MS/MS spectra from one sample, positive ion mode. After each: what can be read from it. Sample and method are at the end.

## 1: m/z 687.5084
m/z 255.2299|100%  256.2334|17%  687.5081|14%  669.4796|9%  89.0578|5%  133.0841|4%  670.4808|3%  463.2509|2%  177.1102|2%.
C35H73O12+; most likely C35H72O12 as [M+H]+. No structure assigned. Class: Organooxygen compounds. What was isolated is the M+2 isotope of that ion. Retention 6.9 min.

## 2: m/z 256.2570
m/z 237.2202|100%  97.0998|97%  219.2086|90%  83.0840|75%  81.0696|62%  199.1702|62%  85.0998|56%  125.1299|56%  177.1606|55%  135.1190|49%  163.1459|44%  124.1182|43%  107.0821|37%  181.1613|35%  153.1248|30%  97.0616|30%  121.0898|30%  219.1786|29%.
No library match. Formula: undetermined. Retention 7.1 min.

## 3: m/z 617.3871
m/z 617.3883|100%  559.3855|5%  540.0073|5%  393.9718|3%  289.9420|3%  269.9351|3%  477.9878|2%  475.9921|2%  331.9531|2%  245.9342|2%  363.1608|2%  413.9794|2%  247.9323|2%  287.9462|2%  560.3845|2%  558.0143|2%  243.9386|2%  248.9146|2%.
Ion formula probably C30H58NaO11+. A better scan would help confirm this. Retention 6.9 min.

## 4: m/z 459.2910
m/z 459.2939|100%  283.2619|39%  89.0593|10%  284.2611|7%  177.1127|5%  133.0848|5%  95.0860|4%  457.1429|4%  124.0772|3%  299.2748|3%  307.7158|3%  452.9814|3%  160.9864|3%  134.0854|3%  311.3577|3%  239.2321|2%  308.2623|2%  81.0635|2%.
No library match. Formula: undetermined. By mass alone: 95.0860 C7H11+, 89.0593 C4H9O2+. Commonly read as 89.0593 (polyethylene glycol unit), though other structures fit. Retention 7.4 min.

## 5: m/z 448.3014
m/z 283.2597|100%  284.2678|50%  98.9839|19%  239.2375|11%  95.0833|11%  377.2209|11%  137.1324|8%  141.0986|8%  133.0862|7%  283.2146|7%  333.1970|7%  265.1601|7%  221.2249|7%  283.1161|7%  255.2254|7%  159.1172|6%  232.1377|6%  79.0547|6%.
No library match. Formula: undetermined. By mass alone: 159.1172 C12H15+, 137.1324 C10H17+, 79.0547 C6H7+. Retention 7.4 min.

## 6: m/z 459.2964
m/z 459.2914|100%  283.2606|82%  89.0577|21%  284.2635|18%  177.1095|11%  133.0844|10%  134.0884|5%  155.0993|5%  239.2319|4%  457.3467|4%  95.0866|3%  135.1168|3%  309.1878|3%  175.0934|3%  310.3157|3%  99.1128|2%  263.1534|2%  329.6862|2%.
Ion formula probably C24H43O8+. A better scan would help confirm this. Retention 7.4 min.

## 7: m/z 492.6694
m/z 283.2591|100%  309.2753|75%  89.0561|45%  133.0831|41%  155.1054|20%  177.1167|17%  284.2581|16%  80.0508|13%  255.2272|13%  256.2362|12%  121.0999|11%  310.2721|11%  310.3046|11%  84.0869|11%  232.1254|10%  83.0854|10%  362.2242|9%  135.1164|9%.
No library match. Formula: undetermined. By mass alone: 135.1164 C10H15+, 83.0854 C6H11+. Retention 7.5 min.

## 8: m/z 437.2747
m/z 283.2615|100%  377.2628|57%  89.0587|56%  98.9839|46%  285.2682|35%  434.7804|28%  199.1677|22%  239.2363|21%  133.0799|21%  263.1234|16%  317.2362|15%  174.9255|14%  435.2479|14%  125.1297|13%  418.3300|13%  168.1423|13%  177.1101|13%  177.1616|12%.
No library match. Formula: undetermined. By mass alone: 89.0587 C4H9O2+. Commonly read as 89.0587 (polyethylene glycol unit), though other structures fit. Retention 7.4 min.

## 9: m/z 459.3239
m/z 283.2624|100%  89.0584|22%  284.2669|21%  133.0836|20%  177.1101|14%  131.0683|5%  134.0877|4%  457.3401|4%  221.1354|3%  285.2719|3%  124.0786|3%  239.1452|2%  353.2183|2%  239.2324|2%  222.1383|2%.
Ion formula probably C27H43N2O4+. A better scan would help confirm this. Retention 7.4 min.
Peak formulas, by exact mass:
m/z 283.2624 C18H35O2+

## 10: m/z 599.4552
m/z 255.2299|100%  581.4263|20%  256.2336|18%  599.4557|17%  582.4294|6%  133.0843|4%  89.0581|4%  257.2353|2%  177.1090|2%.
Ion formula probably C40H59N2O2+. The call may need more than this one scan. Retention 6.9 min.
Peak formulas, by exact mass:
m/z 599.4557 precursor
m/z 255.2299 C16H31O2+
Chance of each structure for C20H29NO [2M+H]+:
2-Undecyl-4(1H)-quinolinone, CCCCCCCCCCCc1cc(=O)c2ccccc2[nH]1, p=28%
something else, p=72%

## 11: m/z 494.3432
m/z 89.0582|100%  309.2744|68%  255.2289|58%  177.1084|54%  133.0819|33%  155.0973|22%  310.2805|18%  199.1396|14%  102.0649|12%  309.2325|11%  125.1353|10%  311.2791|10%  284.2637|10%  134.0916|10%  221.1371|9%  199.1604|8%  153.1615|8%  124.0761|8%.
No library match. Formula: undetermined. By mass alone: 124.0761 C7H10NO+. Retention 7.5 min.

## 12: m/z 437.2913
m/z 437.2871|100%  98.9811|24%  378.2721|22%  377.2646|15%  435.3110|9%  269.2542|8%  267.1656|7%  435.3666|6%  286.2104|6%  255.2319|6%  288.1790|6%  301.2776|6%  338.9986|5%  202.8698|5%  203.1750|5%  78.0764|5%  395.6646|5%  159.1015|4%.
Ion formula probably C25H41O6+. A better scan would help confirm this. Retention 7.3 min.

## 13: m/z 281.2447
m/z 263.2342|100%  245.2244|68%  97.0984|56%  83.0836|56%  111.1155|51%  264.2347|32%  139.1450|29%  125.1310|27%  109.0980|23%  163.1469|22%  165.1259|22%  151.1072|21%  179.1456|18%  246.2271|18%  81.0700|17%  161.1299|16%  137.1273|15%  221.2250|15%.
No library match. Formula: undetermined. Neutral losses: H2O to 263.2342. By mass alone: 151.1072 C5H15N2O3+, 81.0700 C6H9+. Retention 7.3 min.

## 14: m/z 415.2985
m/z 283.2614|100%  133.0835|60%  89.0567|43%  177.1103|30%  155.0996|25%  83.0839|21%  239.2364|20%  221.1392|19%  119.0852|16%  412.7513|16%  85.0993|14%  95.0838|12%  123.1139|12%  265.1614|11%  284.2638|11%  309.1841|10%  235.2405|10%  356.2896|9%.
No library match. Formula: undetermined. By mass alone: 119.0852 C9H11+. Retention 7.4 min.

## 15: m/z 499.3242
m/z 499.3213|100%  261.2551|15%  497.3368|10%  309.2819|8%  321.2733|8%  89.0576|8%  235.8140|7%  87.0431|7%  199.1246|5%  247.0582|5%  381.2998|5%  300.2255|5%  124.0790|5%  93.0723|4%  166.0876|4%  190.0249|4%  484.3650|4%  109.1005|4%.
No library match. Formula: undetermined. By mass alone: 109.1005 C8H13+, 87.0431 C4H7O2+. Retention 7.4 min.

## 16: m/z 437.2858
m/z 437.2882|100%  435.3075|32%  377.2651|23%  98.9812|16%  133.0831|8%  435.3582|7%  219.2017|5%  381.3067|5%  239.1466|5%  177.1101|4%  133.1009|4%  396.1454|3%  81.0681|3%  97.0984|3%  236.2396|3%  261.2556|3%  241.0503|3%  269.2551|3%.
Ion formula probably C23H42NaO6+. A better scan would help confirm this. Retention 7.3 min.

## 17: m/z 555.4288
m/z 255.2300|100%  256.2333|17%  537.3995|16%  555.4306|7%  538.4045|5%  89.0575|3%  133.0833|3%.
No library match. Tentative formulas, best first: C33H55N4O3+ 0.11. Retention 7.0 min.

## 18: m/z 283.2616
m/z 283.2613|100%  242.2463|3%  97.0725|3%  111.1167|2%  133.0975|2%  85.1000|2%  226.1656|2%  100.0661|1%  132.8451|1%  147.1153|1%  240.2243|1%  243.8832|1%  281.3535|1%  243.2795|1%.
Composition C18H35O2+; not identified further. A better scan would help confirm this. Retention 7.5 min.

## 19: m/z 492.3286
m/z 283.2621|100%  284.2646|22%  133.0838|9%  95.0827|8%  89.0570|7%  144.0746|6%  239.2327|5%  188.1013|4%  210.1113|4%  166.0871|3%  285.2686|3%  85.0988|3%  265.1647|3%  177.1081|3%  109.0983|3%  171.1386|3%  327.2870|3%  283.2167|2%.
Ion formula probably C28H46NO6+. A better scan would help confirm this. Retention 7.4 min.
Peak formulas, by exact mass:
m/z 283.2621 C18H35O2+

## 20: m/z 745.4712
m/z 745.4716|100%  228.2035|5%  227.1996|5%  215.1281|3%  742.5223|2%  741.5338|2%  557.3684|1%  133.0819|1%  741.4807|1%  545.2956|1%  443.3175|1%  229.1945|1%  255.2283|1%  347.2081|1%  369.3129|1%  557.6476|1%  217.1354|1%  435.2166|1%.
Ion formula probably C39H69O13+. Retention 7.0 min.

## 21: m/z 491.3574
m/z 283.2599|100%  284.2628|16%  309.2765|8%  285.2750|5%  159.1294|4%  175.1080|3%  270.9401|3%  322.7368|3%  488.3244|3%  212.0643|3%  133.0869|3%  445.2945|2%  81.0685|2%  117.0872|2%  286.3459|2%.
Composition C26H51O8+; not identified further. A better scan would help confirm this. Much of the strong signal is not assigned to this ion. Retention 7.5 min.

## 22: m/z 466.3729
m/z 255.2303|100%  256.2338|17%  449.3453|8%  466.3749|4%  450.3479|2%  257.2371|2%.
Tentatively CCCCCCCCCCCCCC(=O)OCCOCCOCCOCCOCCO or a related isomer (C24H48O7, [M+NH4]+). Retention 7.0 min.
Peak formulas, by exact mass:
m/z 466.3749 precursor
m/z 449.3453 C24H49O7+ (loss of NH3)
m/z 255.2303 C16H31O2+
Chance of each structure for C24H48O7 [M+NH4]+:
CCCCCCCCCCCCCC(=O)OCCOCCOCCOCCOCCO, p=67%
something else, p=33%

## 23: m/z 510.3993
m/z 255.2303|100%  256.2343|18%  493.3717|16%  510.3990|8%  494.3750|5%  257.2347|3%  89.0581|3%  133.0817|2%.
Tentatively CCCCCCCCCCCCCC(=O)OCCOCCOCCOCCOCCOCCO or a related isomer (C26H52O8, [M+NH4]+). Class: Fatty Acyls. Retention 7.0 min.
Peak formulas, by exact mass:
m/z 510.3990 precursor
m/z 493.3717 C26H53O8+ (loss of NH3)
m/z 255.2303 C16H31O2+
Chance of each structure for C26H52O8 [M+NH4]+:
CCCCCCCCCCCCCC(=O)OCCOCCOCCOCCOCCOCCO, p=60%
something else, p=40%

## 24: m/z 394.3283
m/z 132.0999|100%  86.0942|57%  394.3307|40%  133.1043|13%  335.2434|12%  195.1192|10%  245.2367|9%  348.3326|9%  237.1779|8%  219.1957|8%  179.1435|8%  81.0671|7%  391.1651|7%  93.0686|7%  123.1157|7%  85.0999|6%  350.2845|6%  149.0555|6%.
Composition C22H45NNaO3+; not identified further. Another ion of the same compound would help confirm this. Much of the strong signal is not assigned to this ion. Retention 7.3 min.

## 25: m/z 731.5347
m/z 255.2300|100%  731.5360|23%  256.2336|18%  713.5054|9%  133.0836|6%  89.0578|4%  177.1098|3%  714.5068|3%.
Ion formula probably C37H77O13+. What was isolated is the M+2 isotope of that ion. Retention 6.9 min.

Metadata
Source: Homo sapiens
MS platform: maXis
Study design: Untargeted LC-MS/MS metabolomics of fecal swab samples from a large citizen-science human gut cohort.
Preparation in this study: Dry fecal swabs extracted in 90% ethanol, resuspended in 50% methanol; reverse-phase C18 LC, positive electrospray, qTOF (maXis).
Material: feces
Extract: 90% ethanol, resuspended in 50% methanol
Clinical group: unhealthy (not otherwise specified)
Project: AmericanGut3K dataset
Keywords: Fecal
Accession: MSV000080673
